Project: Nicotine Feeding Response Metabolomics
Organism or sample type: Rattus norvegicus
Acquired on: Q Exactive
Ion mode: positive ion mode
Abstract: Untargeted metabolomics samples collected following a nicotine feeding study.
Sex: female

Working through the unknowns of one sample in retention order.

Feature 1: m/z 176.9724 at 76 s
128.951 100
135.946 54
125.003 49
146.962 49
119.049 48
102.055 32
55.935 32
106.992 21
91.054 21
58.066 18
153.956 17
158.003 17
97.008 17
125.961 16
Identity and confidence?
Likely inorganic or metal-containing ion.

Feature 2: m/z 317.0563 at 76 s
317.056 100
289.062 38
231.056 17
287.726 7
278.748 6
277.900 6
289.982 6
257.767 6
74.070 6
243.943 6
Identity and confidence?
Best ion formula, uncertain: C18H9N2O4+.
Peaks: 289.062 C17H9N2O3+; 317.056 precursor

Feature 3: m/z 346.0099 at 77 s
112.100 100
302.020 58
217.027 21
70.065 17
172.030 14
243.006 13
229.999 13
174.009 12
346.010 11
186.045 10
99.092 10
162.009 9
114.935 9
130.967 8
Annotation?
Neutral losses: CO2 to 302.020. By mass alone: 99.092 C5H11N2+, 70.065 C4H8N+. Often a marker: 70.065 (proline immonium); isomers are possible. Formula: undetermined. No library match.

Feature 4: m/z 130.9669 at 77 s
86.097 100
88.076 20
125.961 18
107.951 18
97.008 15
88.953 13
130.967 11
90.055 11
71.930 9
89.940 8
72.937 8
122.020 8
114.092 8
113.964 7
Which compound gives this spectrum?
Probably not a sample metabolite as such: iron adduct ion, FeC2H5NO2+.

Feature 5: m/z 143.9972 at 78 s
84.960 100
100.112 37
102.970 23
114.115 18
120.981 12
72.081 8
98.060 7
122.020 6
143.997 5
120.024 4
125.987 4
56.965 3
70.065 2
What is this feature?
Formula: undetermined. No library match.

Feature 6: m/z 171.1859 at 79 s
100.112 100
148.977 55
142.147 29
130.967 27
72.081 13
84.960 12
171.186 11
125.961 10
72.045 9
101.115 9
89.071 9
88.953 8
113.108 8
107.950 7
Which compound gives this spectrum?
Ion C10H23N2+, likely [M+H]+ of C10H22N2; structure open.
Peaks: 72.081 C4H10N+; 100.112 C6H14N+; 113.108 C6H13N2+; 171.186 precursor

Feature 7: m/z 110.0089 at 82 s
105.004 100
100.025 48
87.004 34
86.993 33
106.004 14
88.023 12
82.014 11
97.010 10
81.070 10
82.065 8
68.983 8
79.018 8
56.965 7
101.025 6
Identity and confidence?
Probably not a sample metabolite as such: magnesium adduct ion, MgC3H4NO2+.

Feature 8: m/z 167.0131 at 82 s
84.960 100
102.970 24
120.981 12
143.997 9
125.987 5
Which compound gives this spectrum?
Likely inorganic or metal-containing ion.

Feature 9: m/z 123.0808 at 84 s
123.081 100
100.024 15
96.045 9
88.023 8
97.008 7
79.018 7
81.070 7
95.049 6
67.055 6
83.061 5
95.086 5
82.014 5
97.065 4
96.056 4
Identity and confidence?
Ion C8H11O+, likely [M+H]+ of C8H10O; structure open.

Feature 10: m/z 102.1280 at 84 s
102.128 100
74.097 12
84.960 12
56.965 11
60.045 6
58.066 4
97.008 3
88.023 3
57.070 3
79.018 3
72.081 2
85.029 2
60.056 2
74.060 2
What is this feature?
Ion C6H16N+, likely [M+H]+ of C6H15N; structure open.

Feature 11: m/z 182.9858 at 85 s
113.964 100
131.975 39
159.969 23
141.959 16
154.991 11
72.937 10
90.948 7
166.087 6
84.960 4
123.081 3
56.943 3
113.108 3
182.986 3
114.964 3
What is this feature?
Likely inorganic or metal-containing ion.

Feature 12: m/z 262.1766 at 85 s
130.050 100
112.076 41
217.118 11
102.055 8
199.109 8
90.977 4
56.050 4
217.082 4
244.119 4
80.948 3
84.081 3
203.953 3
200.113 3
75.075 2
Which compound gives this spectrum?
Tentatively hexanoylglutamine, CCCCCC(=O)NC(CCC(N)=O)C(=O)O (C11H20N2O4, [M+NH4]+).
Candidates for C11H20N2O4 [M+NH4]+, with the chance of each: hexanoylglutamine, CCCCCC(=O)NC(CCC(N)=O)C(=O)O: 0.51; isocaproylglutamine, CC(C)CCC(=O)NC(CCC(N)=O)C(=O)O: 0.20; not listed: 0.29
Peaks: 56.050 C3H6N+; 102.055 C4H8NO2+; 112.076 C6H10NO+; 130.050 C5H8NO3+; 199.109 C9H15N2O3+; 217.118 C9H17N2O4+

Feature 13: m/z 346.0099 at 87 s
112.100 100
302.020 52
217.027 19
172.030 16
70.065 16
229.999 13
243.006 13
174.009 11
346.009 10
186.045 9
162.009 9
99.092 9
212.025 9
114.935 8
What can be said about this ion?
Neutral losses: CO2 to 302.020. By mass alone: 99.092 C5H11N2+, 70.065 C4H8N+. Often a marker: 70.065 (proline immonium); isomers are possible. Formula: undetermined. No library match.

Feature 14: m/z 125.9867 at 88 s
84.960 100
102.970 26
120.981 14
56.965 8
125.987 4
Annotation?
Probably not a sample metabolite as such: calcium adduct ion, CaC3H4NO2+.

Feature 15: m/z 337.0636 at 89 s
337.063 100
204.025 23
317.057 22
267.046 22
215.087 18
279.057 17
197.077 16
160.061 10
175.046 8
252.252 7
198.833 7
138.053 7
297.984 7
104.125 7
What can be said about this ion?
Neutral losses: HF to 317.057. By mass alone: 160.061 C6H10NO4+. Formula: undetermined. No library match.

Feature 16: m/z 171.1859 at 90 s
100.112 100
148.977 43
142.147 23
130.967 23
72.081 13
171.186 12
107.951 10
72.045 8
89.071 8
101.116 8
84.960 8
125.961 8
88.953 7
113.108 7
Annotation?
Ion C10H23N2+, likely [M+H]+ of C10H22N2; structure open.
Peaks: 72.081 C4H10N+; 100.112 C6H14N+; 113.108 C6H13N2+; 171.186 precursor

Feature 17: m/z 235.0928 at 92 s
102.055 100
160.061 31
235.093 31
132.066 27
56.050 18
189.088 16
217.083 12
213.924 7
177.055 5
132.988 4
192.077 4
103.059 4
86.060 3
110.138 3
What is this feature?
Likely Ethylenediaminetriacetic acid, O=C(O)CNCCN(CC(=O)O)CC(=O)O (C8H14N2O6, [M+H]+). Class: Carboxylic acids and derivatives.
Candidates for C8H14N2O6 [M+H]+, with the chance of each: Ethylenediaminetriacetic acid, O=C(O)CNCCN(CC(=O)O)CC(=O)O: 0.70; not listed: 0.30
Peaks: 56.050 C3H6N+; 102.055 C4H8NO2+ (piece *CCNCC(=O)O); 132.066 C5H10NO3+; 160.061 C6H10NO4+ (piece *CCN(CC(=O)O)CC(=O)O); 189.088 C7H13N2O4+; 217.083 C8H13N2O5+; 235.093 precursor

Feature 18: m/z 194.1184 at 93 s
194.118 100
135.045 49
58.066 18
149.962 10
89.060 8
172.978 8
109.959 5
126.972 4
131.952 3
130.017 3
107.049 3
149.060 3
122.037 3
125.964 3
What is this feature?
Best ion formula, uncertain: C11H16NO2+.
Candidates for C11H16NO2 [M]+, with the chance of each: (4-carboxyphenyl)methyl-trimethylazanium, C[N+](C)(C)Cc1ccc(C(=O)O)cc1: 0.26; (3-carboxyphenyl)methyl-trimethylazanium, C[N+](C)(C)Cc1cccc(C(=O)O)c1: 0.03; not listed: 0.71
Peaks: 58.066 C3H8N+; 107.049 C7H7O+; 135.045 C8H7O2+; 149.060 C9H9O2+; 194.118 precursor

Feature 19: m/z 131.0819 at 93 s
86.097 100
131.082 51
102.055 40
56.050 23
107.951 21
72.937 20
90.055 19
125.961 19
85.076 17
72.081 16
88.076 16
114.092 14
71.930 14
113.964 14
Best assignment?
The ion is C5H11N2O2+. This scan alone may not settle the call.

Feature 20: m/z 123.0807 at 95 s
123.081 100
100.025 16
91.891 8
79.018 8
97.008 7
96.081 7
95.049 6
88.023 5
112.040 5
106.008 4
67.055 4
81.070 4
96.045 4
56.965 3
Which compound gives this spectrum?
Ion C8H11O+, likely [M+H]+ of C8H10O; structure open.

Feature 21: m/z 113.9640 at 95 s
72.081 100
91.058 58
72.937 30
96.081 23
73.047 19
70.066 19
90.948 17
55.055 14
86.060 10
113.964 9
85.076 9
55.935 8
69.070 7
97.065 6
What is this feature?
Probably not a sample metabolite as such: iron adduct ion, FeC2H4NO+. This scan alone may not settle the call.

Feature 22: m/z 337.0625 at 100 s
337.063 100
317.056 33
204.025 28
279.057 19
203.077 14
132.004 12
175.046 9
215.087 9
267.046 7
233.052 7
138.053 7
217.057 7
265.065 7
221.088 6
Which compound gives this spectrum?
Neutral losses: HF to 317.056. Formula: undetermined. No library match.

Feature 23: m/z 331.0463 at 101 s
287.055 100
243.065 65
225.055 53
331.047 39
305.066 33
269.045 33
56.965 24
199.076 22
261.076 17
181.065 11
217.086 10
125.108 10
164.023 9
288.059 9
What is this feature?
By mass alone: 125.108 C7H13N2+. Ranked ion formulas (unconfirmed): C16H11O8+ 0.26. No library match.

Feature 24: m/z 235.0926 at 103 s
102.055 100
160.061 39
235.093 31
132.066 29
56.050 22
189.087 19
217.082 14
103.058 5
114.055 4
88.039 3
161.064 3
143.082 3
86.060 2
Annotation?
Likely Ethylenediaminetriacetic acid, O=C(O)CNCCN(CC(=O)O)CC(=O)O (C8H14N2O6, [M+H]+).
Candidates for C8H14N2O6 [M+H]+, with the chance of each: Ethylenediaminetriacetic acid, O=C(O)CNCCN(CC(=O)O)CC(=O)O: 0.71; not listed: 0.29
Peaks: 56.050 C3H6N+; 102.055 C4H8NO2+ (piece *CCNCC(=O)O); 132.066 C5H10NO3+; 160.061 C6H10NO4+ (piece *CCN(CC(=O)O)CC(=O)O); 189.087 C7H13N2O4+; 217.082 C8H13N2O5+; 235.093 precursor

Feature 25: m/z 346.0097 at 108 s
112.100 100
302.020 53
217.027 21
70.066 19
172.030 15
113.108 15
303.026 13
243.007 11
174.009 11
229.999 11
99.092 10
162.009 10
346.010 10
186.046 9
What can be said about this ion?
Neutral losses: CO2 to 302.020. By mass alone: 113.108 C6H13N2+, 99.092 C5H11N2+, 70.066 C4H8N+. Often a marker: 70.066 (proline immonium); isomers are possible. Formula: undetermined. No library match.

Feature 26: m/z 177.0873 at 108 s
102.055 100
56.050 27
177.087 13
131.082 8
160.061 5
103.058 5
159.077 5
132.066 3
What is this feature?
Likely Ethylenediaminediacetic acid, O=C(O)CNCCNCC(=O)O (C6H12N2O4, [M+H]+). Class: Carboxylic acids and derivatives.
Candidates for C6H12N2O4 [M+H]+, with the chance of each: Ethylenediaminediacetic acid, O=C(O)CNCCNCC(=O)O: 0.72; 2-[2-aminoethyl(carboxymethyl)amino]acetic acid, NCCN(CC(=O)O)CC(=O)O: 0.11; not listed: 0.17
Peaks: 56.050 C3H6N+; 102.055 C4H8NO2+ (piece *CCNCC(=O)O); 131.082 C5H11N2O2+; 159.077 C6H11N2O3+; 160.061 C6H10NO4+; 177.087 precursor

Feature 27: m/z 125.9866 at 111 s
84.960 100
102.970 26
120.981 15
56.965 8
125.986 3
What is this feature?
Probably not a sample metabolite as such: calcium adduct ion, CaC3H4NO2+.

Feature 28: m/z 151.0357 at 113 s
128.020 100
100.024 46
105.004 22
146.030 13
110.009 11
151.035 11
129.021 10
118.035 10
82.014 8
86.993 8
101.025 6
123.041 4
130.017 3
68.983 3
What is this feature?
Probably not a sample metabolite as such: magnesium adduct ion, MgC5H7N2O2+.

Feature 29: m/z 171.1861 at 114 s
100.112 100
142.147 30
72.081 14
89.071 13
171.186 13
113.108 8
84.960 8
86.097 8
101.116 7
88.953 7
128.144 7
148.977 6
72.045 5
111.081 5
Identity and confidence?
Ion C10H23N2+, likely [M+H]+ of C10H22N2; structure open.
Candidates for C10H22N2 [M+H]+, with the chance of each: N,N,N',N'-tetraethylethene-1,2-diamine, CCN(C=CN(CC)CC)CC: 0.15; not listed: 0.85
Peaks: 72.081 C4H10N+; 86.097 C5H12N+; 100.112 C6H14N+; 113.108 C6H13N2+; 128.144 C8H18N+; 171.186 precursor
